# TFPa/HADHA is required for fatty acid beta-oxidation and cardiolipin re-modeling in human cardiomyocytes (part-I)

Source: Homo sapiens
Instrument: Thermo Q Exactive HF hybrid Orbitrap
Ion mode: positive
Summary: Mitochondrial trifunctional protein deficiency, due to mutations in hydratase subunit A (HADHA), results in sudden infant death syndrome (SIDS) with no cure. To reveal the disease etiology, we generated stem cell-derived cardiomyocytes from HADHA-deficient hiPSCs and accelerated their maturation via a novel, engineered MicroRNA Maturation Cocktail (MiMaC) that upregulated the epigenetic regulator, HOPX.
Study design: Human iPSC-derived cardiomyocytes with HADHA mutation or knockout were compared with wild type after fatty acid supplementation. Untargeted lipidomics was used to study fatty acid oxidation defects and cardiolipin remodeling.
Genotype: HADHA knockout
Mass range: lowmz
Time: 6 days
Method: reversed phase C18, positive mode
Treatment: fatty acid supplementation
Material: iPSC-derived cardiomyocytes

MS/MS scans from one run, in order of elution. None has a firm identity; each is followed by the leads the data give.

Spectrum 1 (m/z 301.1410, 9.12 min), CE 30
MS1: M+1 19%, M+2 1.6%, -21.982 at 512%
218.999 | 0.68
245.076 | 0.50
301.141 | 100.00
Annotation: Composition C16H22NaO4+; not identified further. This scan alone may not settle the call.

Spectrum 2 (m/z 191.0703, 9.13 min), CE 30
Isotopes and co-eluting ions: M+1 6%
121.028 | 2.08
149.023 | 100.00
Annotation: Mass differences fit C3H6 to 149.023. Composition C11H11O3+; not identified further. (p = 0.99).
Ranked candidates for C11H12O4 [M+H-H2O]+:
  40% 2-propoxycarbonylbenzoic acid, CCCOC(=O)c1ccccc1C(=O)O
  60% something else

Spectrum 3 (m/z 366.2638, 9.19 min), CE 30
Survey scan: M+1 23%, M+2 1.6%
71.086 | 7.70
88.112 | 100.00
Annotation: Tentative composition C21H36NO4+. (p = 0.74)

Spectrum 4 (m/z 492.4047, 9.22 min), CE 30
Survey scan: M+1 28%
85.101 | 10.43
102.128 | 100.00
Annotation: Tentative composition C30H54NO4+. (p = 0.72)

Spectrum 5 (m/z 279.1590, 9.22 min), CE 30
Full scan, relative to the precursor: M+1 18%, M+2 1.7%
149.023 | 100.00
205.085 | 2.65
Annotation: [M+H]+ of C16H22O4; a weak lead is Dibutyl phthalate, CCCCOC(=O)c1ccccc1C(=O)OCCCC or something close to it. Likely class: Benzene and substituted derivatives. (p = 0.57).
Ranked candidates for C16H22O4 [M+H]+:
  44% Dibutyl phthalate, CCCCOC(=O)c1ccccc1C(=O)OCCCC
  6% Diisobutyl phthalate, CC(C)COC(=O)c1ccccc1C(=O)OCC(C)C
  5% Octyl hydrogen phthalate, CCCCCCCCOC(=O)c1ccccc1C(=O)O
  45% something else

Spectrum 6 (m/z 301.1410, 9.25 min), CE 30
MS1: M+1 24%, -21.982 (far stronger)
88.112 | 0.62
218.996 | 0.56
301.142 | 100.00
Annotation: Composition C16H22NaO4+; not identified further. Another ion of the same compound would help confirm this.

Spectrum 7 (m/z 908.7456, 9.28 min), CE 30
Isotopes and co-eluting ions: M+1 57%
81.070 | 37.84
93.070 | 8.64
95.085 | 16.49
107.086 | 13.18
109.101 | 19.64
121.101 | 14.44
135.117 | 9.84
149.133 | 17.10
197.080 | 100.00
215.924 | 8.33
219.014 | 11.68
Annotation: Small ions: 149.133 C11H17+, 121.101 C9H13+, 109.101 C8H13+, 95.085 C7H11+, 81.070 C6H9+.

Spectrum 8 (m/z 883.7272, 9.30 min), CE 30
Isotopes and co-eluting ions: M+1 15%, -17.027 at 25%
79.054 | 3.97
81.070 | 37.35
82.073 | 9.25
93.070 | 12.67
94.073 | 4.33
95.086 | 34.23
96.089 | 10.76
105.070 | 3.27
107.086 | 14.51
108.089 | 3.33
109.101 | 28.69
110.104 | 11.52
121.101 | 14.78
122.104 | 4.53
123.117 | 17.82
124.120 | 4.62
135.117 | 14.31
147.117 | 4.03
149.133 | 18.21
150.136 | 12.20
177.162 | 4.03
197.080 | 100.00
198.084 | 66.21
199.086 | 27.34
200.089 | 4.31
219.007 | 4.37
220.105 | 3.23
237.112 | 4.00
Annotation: Small ions: 149.133 C11H17+, 123.117 C9H15+, 109.101 C8H13+, 95.086 C7H11+, 81.070 C6H9+.

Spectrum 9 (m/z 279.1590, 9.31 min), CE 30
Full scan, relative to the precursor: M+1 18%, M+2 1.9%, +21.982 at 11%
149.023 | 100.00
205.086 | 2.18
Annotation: [M+H]+ of C16H22O4; a weak lead is Dibutyl phthalate, CCCCOC(=O)c1ccccc1C(=O)OCCCC or something close to it. Likely class: Benzene and substituted derivatives. (p = 0.62).
Ranked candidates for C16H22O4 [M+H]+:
  44% Dibutyl phthalate, CCCCOC(=O)c1ccccc1C(=O)OCCCC
  6% Diisobutyl phthalate, CC(C)COC(=O)c1ccccc1C(=O)OCC(C)C
  5% Octyl hydrogen phthalate, CCCCCCCCOC(=O)c1ccccc1C(=O)O
  45% something else

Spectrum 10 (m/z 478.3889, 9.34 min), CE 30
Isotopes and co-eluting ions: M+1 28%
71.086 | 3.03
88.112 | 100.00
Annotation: Tentative composition C29H52NO4+. (p = 0.81)

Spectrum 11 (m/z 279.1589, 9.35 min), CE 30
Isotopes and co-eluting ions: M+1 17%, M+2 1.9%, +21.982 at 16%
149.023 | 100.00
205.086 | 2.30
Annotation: [M+H]+ of C16H22O4; a weak lead is Dibutyl phthalate, CCCCOC(=O)c1ccccc1C(=O)OCCCC or something close to it. Likely class: Benzene and substituted derivatives. (p = 0.57).
Ranked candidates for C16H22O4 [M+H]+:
  44% Dibutyl phthalate, CCCCOC(=O)c1ccccc1C(=O)OCCCC
  6% Diisobutyl phthalate, CC(C)COC(=O)c1ccccc1C(=O)OCC(C)C
  5% Octyl hydrogen phthalate, CCCCCCCCOC(=O)c1ccccc1C(=O)O
  45% something else

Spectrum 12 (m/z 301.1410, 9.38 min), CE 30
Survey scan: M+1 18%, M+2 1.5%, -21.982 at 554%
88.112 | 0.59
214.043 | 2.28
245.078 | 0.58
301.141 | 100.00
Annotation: Mass differences fit C4H8 to 245.078. Tentative composition C16H22NaO4+.

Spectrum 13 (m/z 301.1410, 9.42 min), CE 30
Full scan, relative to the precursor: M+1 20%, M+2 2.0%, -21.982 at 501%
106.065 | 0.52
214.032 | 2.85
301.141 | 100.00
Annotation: Composition C16H22NaO4+; not identified further. Another ion of the same compound would help confirm this.

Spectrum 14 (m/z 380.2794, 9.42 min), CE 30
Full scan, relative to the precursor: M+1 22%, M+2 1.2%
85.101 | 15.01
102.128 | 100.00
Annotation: Tentative composition C22H38NO4+. (p = 0.82)

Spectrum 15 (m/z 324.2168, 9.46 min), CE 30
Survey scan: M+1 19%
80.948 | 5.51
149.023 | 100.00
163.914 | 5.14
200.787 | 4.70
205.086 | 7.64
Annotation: C18H30NO4+; most likely C18H26O4 as [M+NH4]+. No structure assigned. Likely class: Benzene and substituted derivatives. (p = 0.98).
Ranked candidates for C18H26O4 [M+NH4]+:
  12% 1-O-butyl 2-O-hexyl benzene-1,2-dicarboxylate, CCCCCCOC(=O)c1ccccc1C(=O)OCCCC
  88% something else
